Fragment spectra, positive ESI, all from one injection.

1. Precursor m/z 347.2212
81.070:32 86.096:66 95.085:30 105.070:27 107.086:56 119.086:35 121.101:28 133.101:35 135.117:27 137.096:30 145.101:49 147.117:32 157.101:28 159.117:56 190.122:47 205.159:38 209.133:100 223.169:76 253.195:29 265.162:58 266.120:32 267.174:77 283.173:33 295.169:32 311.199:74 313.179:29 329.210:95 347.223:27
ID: Losses from the precursor: H2O to 329.210, 2 H2O to 311.199. Fragments with one fitting formula: 159.117 C12H15+, 157.101 C12H13+, 147.117 C11H15+, 145.101 C11H13+, 135.117 C10H15+, 133.101 C10H13+, 121.101 C9H13+, 119.086 C9H11+, 107.086 C8H11+, 105.070 C8H9+, 95.085 C7H11+, 86.096 C5H12N+, 81.070 C6H9+. It comes off at 2.5 min.

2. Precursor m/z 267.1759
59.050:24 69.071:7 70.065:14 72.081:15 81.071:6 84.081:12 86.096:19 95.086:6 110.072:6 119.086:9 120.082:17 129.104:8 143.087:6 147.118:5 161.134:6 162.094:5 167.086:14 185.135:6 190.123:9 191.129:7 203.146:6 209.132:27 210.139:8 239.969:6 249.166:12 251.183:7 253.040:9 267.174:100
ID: Losses from the precursor: H2O to 249.166. Fragments with one fitting formula: 147.118 C11H15+, 119.086 C9H11+, 95.086 C7H11+, 81.071 C6H9+, 72.081 C4H10N+, 69.071 C5H9+, 59.050 C3H7O+. It comes off at 2.5 min.

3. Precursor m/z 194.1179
58.066:16[C3H8N+] 70.065:28[C4H8N+] 81.071:5[C6H9+] 93.070:7[C7H9+] 105.071:4[C8H9+] 107.050:5[C7H7O+] 107.086:5[C8H11+] 109.959:15 113.965:6 121.103:6 126.973:4 127.062:8 131.087:4 133.103:4 135.044:50[C8H7O2+] 135.082:5[C9H11O+] 136.049:6 136.069:5 145.029:14 149.061:4 149.096:17[C10H13O+] 164.099:7 172.110:28 172.954:4 172.980:4 177.055:30 177.093:4 194.118:100[precursor]
ID: Ion C11H16NO2+, likely [M+H]+ of C11H15NO2; structure open. Confidence 0.82. It comes off at 2.5 min.

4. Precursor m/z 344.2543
70.065:7[C4H8N+] 72.081:39[C4H10N+] 86.096:100[C5H12N+] 87.100:6 185.165:62[C10H21N2O+] 186.168:7 199.181:9[C11H23N2O+] 213.160:22[C11H21N2O2+]
ID: Tentatively Val-Leu-Ile, CCC(C)C(NC(=O)C(CC(C)C)NC(=O)C(N)C(C)C)C(=O)O or a related isomer (C17H33N3O4, [M+H]+). Confidence 0.52. It comes off at 2.5 min.
Chance of each structure for C17H33N3O4 [M+H]+: Val-Ile-Ile, CCC(C)C(NC(=O)C(NC(=O)C(N)C(C)C)C(C)CC)C(=O)O, p=0.06; Val-Ile-Leu, CCC(C)C(NC(=O)C(N)C(C)C)C(=O)NC(CC(C)C)C(=O)O, p=0.04; Val-Leu-Ile, CCC(C)C(NC(=O)C(CC(C)C)NC(=O)C(N)C(C)C)C(=O)O, p=0.03; something else, p=0.87

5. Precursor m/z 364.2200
70.065:33[C4H8N+] 72.081:100[C4H10N+] 84.081:9[C5H10N+] 86.096:72[C5H12N+] 107.086:9[C8H11+] 120.081:41[C8H10N+] 126.022:9 129.104:8 152.071:12[C8H10NO2+] 166.086:27[C9H12NO2+] 171.149:59[C9H19N2O+] 173.129:48[C8H17N2O2+] 194.081:22[C10H12NO3+] 195.085:10 199.144:26[C10H19N2O2+] 201.124:14[C9H17N2O3+] 207.113:16[C11H15N2O2+] 219.150:10[C13H19N2O+] 223.169:12[C14H23O2+] 253.157:9 265.158:24[C17H19N3+•] 283.169:12 311.168:8 329.177:9 329.216:8 331.190:8 347.190:18 348.185:8
ID: Ion C19H30N3O4+, likely [M+H]+ of C19H29N3O4; structure open. A better scan would help confirm this. Confidence 0.74. It comes off at 2.5 min.

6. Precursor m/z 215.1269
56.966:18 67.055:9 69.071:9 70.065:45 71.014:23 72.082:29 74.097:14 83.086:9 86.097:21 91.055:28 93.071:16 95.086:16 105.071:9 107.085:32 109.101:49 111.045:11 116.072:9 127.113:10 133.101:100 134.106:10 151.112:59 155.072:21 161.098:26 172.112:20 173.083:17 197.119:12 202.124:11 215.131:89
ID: Losses from the precursor: CH2O2 + H2O to 151.112. Fragments with one fitting formula: 109.101 C8H13+, 107.085 C8H11+, 95.086 C7H11+, 93.071 C7H9+, 86.097 C5H12N+, 83.086 C6H11+, 74.097 C4H12N+, 72.082 C4H10N+, 71.014 C3H3O2+, 70.065 C4H8N+, 69.071 C5H9+, 67.055 C5H7+. It comes off at 2.6 min.

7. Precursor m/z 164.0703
55.055:6[C4H7+] 57.070:17 67.055:5[C5H7+] 80.946:5 89.060:13 91.055:5[C7H7+] 93.071:5[C7H9+] 95.050:6[C6H7O+] 109.101:10 113.965:7 116.966:13 119.087:8 120.046:6[C7H6NO+] 120.081:28[C8H10N+] 123.045:5[C7H7O2+] 131.976:5 136.076:100[C8H10NO+] 137.079:10 137.096:14 139.982:26 140.985:9 141.979:11 142.967:17 147.082:5 148.041:5 164.070:29[precursor]
ID: Tentatively Tyrosine, NC(Cc1ccc(O)cc1)C(=O)O or a related isomer (C9H11NO3, [M+H-H2O]+). Confidence 0.55. It comes off at 2.5 min.
Chance of each structure for C9H11NO3 [M+H-H2O]+: Tyrosine, NC(Cc1ccc(O)cc1)C(=O)O, p=0.07; 3-Hydroxyphenylalanine, NC(Cc1cccc(O)c1)C(=O)O, p=0.03; something else, p=0.90

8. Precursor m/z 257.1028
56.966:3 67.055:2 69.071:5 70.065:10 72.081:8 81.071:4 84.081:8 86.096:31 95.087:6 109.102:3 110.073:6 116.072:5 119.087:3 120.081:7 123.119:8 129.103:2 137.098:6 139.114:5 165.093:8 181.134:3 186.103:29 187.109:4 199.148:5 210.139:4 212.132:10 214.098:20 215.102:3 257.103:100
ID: Ion formula probably C13H13N4O2+. It comes off at 2.5 min.

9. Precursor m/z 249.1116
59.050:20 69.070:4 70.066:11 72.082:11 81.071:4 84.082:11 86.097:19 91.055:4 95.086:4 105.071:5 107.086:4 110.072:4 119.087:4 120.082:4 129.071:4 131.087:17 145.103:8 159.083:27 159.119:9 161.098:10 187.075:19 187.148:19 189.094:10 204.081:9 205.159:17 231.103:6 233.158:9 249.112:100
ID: Losses from the precursor: H2O to 231.103. Fragments with one fitting formula: 129.071 C10H9+, 120.082 C8H10N+, 119.087 C9H11+, 107.086 C8H11+, 105.071 C8H9+, 95.086 C7H11+, 91.055 C7H7+, 86.097 C5H12N+, 84.082 C5H10N+, 81.071 C6H9+, 72.082 C4H10N+, 70.066 C4H8N+, 69.070 C5H9+, 59.050 C3H7O+. It comes off at 2.6 min.

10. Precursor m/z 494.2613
58.066:6[C3H8N+] 70.065:27[C4H8N+] 72.081:23[C4H10N+] 74.061:5[C3H8NO+] 84.044:7[C4H6NO+] 84.081:7[C5H10N+] 86.096:59[C5H12N+] 102.056:7[C4H8NO2+] 110.071:12[C5H8N3+] 120.081:100[C8H10N+] 121.084:8 126.023:5 129.104:5 131.083:8 132.102:9[C6H14NO2+] 136.076:15[C8H10NO+] 141.066:10[C6H9N2O2+] 157.135:5 159.077:10[C6H11N2O3+] 177.102:27[C10H13N2O+] 198.087:21[C8H12N3O3+] 205.097:10[C11H13N2O2+] 215.142:5[C15H19O+] 216.101:6[C13H14NO2+] 223.156:6[C11H19N4O+] 279.170:10[C15H23N2O3+] 335.171:17[C16H23N4O4+] 363.167:8[C17H23N4O5+]
ID: Ion formula probably C23H36N5O7+. Confidence 0.69. It comes off at 2.6 min.

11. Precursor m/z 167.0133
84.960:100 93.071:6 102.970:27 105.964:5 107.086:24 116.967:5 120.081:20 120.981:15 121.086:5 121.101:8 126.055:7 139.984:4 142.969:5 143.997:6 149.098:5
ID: Probably not a sample metabolite as such: calcium adduct ion, CaC5H7N2O2+. Confidence 0.54. It comes off at 2.4 min.

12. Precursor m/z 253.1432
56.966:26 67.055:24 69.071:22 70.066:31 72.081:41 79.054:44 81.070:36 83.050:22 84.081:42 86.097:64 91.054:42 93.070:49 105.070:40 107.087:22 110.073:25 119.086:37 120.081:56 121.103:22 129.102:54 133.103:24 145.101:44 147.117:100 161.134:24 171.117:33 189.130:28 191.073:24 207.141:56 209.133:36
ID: Losses from the precursor: C6H10O4 to 107.087. Fragments with one fitting formula: 147.117 C11H15+, 145.101 C11H13+, 120.081 C8H10N+, 119.086 C9H11+, 107.087 C8H11+, 105.070 C8H9+, 93.070 C7H9+, 91.054 C7H7+, 86.097 C5H12N+, 84.081 C5H10N+, 83.050 C5H7O+, 81.070 C6H9+, 79.054 C6H7+, 72.081 C4H10N+, 70.066 C4H8N+, 69.071 C5H9+, 67.055 C5H7+. It comes off at 2.4 min.

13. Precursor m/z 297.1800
69.070:4[C5H9+] 70.065:9[C4H8N+] 71.049:4[C4H7O+] 72.081:7[C4H10N+] 81.070:5[C6H9+] 84.081:5[C5H10N+] 86.096:29[C5H12N+] 110.071:8 120.081:9[C8H10N+] 121.040:8[C6H5N2O+] 139.050:100[C6H7N2O2+] 140.054:7 141.127:5[C9H17O+] 209.132:4 251.179:6 297.181:62[precursor]
ID: Ion formula probably C15H25N2O4+. A better scan would help confirm this. Confidence 0.73. It comes off at 2.5 min.

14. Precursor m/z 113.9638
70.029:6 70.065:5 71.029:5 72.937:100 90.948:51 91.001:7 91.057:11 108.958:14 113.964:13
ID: Probably not a sample metabolite as such: iron adduct ion, FeC2H4NO+. Confidence 0.97. It comes off at 2.5 min.

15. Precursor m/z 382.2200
70.065:51 72.081:35 84.045:13 84.081:20 86.096:79 97.065:10[C6H9O+] 110.071:19 116.072:9 119.087:10 120.081:45 126.024:12 129.102:13 136.076:17 173.099:13 187.112:18[C13H15O+] 209.133:11[C16H17+] 247.148:16[C19H19+] 265.158:100[C19H21O+] 266.162:22 267.174:11[C19H23O+] 283.169:46[C19H23O2+] 301.181:11[C19H25O3+] 311.164:44[C20H23O3+] 312.166:11 329.174:47[C20H25O4+] 330.177:11 347.185:70[C20H27O5+] 348.187:24
ID: Ion formula probably C20H32NO6+. A better scan would help confirm this. Confidence 0.87. It comes off at 2.5 min.

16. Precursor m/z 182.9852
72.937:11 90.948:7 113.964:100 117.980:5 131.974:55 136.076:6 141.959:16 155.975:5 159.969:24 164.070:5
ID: Likely inorganic or metal-containing ion. Confidence 0.80. It comes off at 2.5 min.

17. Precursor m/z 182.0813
72.937:6 90.947:5 113.964:90 131.974:44 136.076:84[C8H10NO+] 137.079:9 141.959:14 159.969:24 164.070:100[C9H10NO2+] 165.074:12
ID: Ion C9H12NO3+, likely [M+H]+ of C9H11NO3; structure open. Confidence 0.90. It comes off at 2.4 min.

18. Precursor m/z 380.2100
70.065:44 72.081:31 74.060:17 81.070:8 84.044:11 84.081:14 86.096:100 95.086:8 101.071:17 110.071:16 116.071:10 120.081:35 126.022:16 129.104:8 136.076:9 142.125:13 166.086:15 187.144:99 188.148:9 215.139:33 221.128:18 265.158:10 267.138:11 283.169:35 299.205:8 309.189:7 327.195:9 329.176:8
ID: Fragments with one fitting formula: 120.081 C8H10N+, 116.071 C5H10NO2+, 101.071 C4H9N2O+, 95.086 C7H11+, 86.096 C5H12N+, 84.081 C5H10N+, 84.044 C4H6NO+, 81.070 C6H9+, 74.060 C3H8NO+, 72.081 C4H10N+, 70.065 C4H8N+. It comes off at 2.6 min.

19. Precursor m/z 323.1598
86.096:4[C5H12N+] 124.076:23[C7H10NO+] 136.076:9[C8H10NO+] 164.070:100[C9H10NO2+] 165.074:11 182.081:92[C9H12NO3+] 183.085:9
ID: Ion formula probably C16H23N2O5+. Confidence 0.51. It comes off at 2.4 min.

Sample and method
Source: Mus musculus
Instrument: Q Exactive
Preparation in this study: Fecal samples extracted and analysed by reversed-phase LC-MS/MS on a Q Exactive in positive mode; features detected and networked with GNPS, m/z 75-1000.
Method: RPLC positive mode Q Exactive
Health: healthy
Material: feces
Genotype: Ldlr knockout
Time: age 13.5 weeks
Treatment: air (control)
Medium: high-fat diet
Title: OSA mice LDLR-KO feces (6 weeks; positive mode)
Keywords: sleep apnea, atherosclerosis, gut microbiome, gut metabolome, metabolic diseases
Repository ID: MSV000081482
